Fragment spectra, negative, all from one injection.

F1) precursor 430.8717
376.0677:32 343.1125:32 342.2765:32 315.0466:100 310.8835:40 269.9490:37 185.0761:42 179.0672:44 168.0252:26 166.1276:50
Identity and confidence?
Formula: undetermined. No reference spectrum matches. RT = 293 s

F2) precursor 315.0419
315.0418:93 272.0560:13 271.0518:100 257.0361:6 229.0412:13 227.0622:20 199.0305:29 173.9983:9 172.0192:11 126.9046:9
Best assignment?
Neutral losses: CO2 to 271.0518, C3H2O3 to 229.0412. Ranked ion formulas (unconfirmed): C10H11N4O6S- (score 0.56, explains 73%). The first would be C10H12N4O6S as [M-H]-. If C10H11N4O6S-: fragments: 271.0518 C9H11N4O4S-, 257.0361 C8H9N4O4S-, 229.0412 C7H9N4O3S-, 227.0622 C8H11N4O2S-, 199.0305 C6H7N4O2S-, 173.9983 C4H4N3O3S-, 172.0192 C5H6N3O2S-. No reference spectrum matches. RT = 291 s

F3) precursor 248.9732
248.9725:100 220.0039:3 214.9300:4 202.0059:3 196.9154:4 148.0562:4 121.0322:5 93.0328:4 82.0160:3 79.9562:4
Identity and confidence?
Formula: undetermined. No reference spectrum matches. RT = 293 s
